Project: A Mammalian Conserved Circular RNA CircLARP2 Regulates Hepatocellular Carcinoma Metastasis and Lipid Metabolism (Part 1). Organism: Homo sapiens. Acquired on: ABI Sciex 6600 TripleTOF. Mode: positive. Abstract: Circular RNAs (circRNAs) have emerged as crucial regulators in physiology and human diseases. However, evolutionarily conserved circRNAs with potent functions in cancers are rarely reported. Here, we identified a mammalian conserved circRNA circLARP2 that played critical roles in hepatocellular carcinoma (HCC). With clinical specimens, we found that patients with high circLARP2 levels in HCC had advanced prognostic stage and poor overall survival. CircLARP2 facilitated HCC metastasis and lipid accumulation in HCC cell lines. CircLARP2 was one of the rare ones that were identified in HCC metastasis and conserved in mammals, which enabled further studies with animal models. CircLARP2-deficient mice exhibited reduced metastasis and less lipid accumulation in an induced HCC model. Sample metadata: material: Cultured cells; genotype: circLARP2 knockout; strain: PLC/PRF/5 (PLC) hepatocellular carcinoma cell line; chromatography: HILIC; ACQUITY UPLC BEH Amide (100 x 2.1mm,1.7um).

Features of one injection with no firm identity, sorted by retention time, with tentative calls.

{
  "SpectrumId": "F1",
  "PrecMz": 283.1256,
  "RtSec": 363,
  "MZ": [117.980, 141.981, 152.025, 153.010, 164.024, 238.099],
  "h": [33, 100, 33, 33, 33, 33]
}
Composition C11H20N2NaO5+; not identified further. Another ion of the same compound would help confirm this. Some main peaks are unassigned, so the spectrum may be mixed.

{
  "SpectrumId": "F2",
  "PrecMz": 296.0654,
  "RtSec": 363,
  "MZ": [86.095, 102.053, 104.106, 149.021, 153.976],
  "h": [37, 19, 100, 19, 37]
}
Composition C8H20KNO6P+; not identified further. Another ion of the same compound would help confirm this.

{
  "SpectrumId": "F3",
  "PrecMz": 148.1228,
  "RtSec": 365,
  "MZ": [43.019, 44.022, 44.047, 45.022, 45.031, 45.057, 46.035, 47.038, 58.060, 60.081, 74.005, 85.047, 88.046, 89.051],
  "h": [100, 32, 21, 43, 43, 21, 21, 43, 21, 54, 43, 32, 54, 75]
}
No confident match or formula. The spectrum may be mixed.

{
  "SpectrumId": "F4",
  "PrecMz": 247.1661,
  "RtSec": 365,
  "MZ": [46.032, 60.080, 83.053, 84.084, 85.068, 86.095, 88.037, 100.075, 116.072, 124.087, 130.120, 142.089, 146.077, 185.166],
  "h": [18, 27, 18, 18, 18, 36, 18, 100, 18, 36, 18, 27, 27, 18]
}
Fragments with one fitting formula: 60.080 C3H10N+.

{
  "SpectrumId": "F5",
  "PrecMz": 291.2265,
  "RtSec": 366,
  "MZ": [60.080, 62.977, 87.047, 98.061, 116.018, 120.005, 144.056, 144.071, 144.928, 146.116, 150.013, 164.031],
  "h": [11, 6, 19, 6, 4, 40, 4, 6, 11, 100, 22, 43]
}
The ion at 146.116 would be the monomer if this is a proton-bound dimer. Fragments with one fitting formula: 60.080 C3H10N+. The spectrum may be mixed.

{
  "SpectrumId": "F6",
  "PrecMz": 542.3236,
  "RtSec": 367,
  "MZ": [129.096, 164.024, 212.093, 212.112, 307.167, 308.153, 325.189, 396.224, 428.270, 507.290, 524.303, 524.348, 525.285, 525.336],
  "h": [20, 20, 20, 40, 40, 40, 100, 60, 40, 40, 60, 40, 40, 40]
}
Neutral losses: H2O + NH3 to 507.290.

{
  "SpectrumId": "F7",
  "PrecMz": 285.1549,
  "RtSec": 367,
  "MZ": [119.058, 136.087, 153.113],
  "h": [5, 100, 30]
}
Neutral losses: C5H8O4 to 153.113. Ranked ion formulas (unconfirmed): C12H21N4O4+ (83% of fragment height).

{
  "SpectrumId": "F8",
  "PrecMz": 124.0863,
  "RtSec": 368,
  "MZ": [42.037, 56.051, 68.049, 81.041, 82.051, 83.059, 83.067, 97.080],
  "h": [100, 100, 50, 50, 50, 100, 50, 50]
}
Composition C6H10N3+; not identified further. A better scan would help confirm this. Some main peaks are unassigned, so the spectrum may be mixed.

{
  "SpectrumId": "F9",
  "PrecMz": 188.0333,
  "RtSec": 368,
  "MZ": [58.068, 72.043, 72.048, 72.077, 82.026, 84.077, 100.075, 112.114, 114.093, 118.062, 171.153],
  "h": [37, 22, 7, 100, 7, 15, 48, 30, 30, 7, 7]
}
Best ion formula, uncertain: C5H11NNaO3S+. The call may need more than this one scan. Some main peaks are unassigned, so the spectrum may be mixed.

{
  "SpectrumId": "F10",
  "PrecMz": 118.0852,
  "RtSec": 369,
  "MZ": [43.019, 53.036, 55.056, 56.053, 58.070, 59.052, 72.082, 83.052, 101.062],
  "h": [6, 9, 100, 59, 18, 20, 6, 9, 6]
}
Composition C5H12NO2+; not identified further. A better scan would help confirm this. Some main peaks are unassigned, so the spectrum may be mixed.

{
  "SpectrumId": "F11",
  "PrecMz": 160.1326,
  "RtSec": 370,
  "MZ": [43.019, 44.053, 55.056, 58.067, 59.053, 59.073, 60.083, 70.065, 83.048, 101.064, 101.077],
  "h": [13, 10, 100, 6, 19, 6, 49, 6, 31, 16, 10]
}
Best ion formula, uncertain: C8H18NO2+. The call may need more than this one scan. Some main peaks are unassigned, so the spectrum may be mixed.

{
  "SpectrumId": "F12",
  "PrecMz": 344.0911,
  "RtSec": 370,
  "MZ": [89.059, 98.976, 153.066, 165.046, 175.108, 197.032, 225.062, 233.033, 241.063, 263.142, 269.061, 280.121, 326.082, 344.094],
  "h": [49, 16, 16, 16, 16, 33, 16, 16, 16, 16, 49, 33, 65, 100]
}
Neutral losses: H2O to 326.082, C2H5NO2 to 269.061. Ranked ion formulas (unconfirmed): C13H18N3O6S+ (82% of fragment height). Top candidate: [M+H]+ of C13H17N3O6S. Under C13H18N3O6S+: assigned ions: 326.082 C13H16N3O5S+, 269.061 C11H13N2O4S+, 241.063 C10H13N2O3S+, 175.108 C7H15N2O3+, 153.066 C7H9N2O2+, 89.059 C4H9O2+.

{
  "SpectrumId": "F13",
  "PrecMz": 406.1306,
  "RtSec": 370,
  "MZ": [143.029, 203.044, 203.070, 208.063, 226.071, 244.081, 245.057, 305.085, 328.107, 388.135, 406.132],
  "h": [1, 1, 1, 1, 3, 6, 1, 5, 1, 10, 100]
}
Composition C14H25NNaO11+; not identified further. A better scan would help confirm this.

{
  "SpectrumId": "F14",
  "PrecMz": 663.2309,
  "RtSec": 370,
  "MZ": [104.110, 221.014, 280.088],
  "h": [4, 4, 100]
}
Ranked ion formulas (unconfirmed): C29H45O13P2+ (91% of fragment height).

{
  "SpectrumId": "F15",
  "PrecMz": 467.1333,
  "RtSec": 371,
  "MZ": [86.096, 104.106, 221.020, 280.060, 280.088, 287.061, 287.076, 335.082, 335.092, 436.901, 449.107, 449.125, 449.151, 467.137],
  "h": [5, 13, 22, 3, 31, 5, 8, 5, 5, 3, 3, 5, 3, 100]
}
Neutral losses: H2O to 449.125, C5H8O4 to 335.092. Fragments with one fitting formula: 104.106 C5H14NO+, 86.096 C5H12N+. Ranked ion formulas (unconfirmed): C26H19N4O5+ (86% of fragment height).
